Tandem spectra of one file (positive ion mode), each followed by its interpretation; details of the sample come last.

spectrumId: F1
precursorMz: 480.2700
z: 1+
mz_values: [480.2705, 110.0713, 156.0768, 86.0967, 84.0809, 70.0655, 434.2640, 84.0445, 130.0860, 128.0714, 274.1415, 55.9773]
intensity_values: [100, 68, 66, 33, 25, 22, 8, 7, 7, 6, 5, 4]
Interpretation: Tentative composition C24H38N3O7+. This ion alone may not settle the call. Confidence 0.63. Observed at 2.8 min.
Peaks: 70.0655 = C4H8N+; 84.0445 = C4H6NO+; 84.0809 = C5H10N+; 86.0967 = C5H12N+; 110.0713 = C5H8N3+; 128.0714 = C6H10NO2+; 130.0860 = C6H12NO2+; 156.0768 = C6H10N3O2+; 434.2640 = C23H36N3O5+ (loss of CH2O2); 480.2705 = precursor

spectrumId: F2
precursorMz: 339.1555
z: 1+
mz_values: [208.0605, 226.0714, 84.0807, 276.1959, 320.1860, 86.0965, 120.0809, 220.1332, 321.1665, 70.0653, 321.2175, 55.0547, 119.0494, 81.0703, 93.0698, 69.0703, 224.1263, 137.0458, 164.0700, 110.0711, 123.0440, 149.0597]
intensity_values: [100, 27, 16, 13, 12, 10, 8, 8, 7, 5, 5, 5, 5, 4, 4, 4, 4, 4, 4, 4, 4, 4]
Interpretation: Tentative composition C16H23N2O6+. This spectrum alone may not be enough to confirm it. Confidence 0.56. Observed at 3.1 min.
Peaks: 55.0547 = C4H7+; 69.0703 = C5H9+; 70.0653 = C4H8N+; 81.0703 = C6H9+; 84.0807 = C5H10N+; 86.0965 = C5H12N+; 93.0698 = C7H9+; 119.0494 = C8H7O+; 120.0809 = C8H10N+; 208.0605 = C10H10NO4+; 220.1332 = C13H18NO2+; 226.0714 = C10H12NO5+

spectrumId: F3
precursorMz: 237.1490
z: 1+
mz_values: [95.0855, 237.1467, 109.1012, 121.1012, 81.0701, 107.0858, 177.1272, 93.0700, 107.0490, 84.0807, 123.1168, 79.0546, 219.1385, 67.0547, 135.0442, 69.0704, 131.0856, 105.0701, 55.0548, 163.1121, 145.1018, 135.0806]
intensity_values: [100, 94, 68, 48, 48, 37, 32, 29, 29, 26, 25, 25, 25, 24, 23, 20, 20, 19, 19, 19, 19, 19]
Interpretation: Precursor loses H2O to 219.1385, C2H4O2 to 177.1272. By mass alone: 163.1121 C11H15O+, 135.0806 C9H11O+, 131.0856 C10H11+, 123.1168 C9H15+, 121.1012 C9H13+, 109.1012 C8H13+, 107.0858 C8H11+, 107.0490 C7H7O+, 105.0701 C8H9+, 95.0855 C7H11+, 93.0700 C7H9+, 84.0807 C5H10N+, 81.0701 C6H9+, 79.0546 C6H7+, 69.0704 C5H9+, 67.0547 C5H7+, 55.0548 C4H7+. Possible markers: 84.0807 (lysine or pipecolate immonium). No confident formula. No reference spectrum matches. Observed at 3.1 min.

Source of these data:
Species: Mus musculus
Instrument: Q Exactive
Study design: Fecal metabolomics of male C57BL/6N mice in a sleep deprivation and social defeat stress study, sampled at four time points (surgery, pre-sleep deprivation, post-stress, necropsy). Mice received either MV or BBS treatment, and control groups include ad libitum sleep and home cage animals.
Latitude and longitude as deposited: 42.06 N, 87.67 W
Treatment: MV
Extract: methanol-water (1:1)
Time: surgery
Material: stool
Method: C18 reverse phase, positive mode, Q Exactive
Strain: C57BL/6N
Sleep: sleep deprivation
Study: ONR Primary - Stool
Accession: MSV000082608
